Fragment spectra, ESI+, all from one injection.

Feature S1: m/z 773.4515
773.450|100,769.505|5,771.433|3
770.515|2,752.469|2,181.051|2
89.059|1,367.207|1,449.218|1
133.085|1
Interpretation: By mass alone: 89.059 C4H9O2+. Commonly read as 89.059 (polyethylene glycol unit), though other structures fit. RT = 197 s

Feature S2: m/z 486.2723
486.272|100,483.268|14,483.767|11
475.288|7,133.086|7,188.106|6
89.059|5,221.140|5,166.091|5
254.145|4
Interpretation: By mass alone: 89.059 C4H9O2+. Commonly read as 89.059 (polyethylene glycol unit), though other structures fit. RT = 208 s

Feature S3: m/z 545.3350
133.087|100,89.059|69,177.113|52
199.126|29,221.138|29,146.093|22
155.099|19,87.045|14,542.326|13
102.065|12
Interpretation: By mass alone: 102.065 C3H8N3O+, 89.059 C4H9O2+. Commonly read as 89.059 (polyethylene glycol unit), though other structures fit. RT = 210 s

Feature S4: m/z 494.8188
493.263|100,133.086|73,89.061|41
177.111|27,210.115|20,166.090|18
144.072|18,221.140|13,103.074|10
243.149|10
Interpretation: No confident match or formula. RT = 211 s

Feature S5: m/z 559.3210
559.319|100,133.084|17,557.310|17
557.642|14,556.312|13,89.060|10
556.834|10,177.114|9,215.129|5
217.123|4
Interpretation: Tentative composition C27H53NaO6PS+. Another ion of the same compound would help confirm this. RT = 222 s

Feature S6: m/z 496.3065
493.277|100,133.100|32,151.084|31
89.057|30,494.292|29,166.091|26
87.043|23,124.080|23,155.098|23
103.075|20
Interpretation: By mass alone: 103.075 C5H11O2+. RT = 234 s

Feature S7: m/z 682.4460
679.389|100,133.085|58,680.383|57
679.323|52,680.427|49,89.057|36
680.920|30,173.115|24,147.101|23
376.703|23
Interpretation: Not annotated. RT = 270 s

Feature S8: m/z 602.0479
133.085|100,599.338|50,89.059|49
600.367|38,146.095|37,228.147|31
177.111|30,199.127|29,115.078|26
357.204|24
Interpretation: By mass alone: 146.095 C10H12N+, 89.059 C4H9O2+. Commonly read as 89.059 (polyethylene glycol unit), though other structures fit. RT = 273 s

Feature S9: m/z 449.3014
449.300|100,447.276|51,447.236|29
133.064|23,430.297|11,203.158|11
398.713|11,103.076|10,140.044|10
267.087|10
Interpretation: By mass alone: 103.076 C5H11O2+. RT = 273 s

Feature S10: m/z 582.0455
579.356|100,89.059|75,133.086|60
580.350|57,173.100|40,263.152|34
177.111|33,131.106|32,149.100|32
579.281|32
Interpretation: By mass alone: 131.106 C7H15O2+, 89.059 C4H9O2+. Commonly read as 89.059 (polyethylene glycol unit), though other structures fit. RT = 286 s

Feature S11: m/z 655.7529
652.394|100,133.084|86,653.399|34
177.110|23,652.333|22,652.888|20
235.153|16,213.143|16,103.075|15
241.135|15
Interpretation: By mass alone: 103.075 C5H11O2+. RT = 290 s

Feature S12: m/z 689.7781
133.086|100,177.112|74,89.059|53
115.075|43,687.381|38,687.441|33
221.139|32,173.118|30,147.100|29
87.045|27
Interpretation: By mass alone: 89.059 C4H9O2+. Commonly read as 89.059 (polyethylene glycol unit), though other structures fit. RT = 297 s

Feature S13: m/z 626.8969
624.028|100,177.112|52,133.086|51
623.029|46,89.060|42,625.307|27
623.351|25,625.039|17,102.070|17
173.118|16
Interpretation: By mass alone: 89.060 C4H9O2+. Commonly read as 89.060 (polyethylene glycol unit), though other structures fit. RT = 316 s
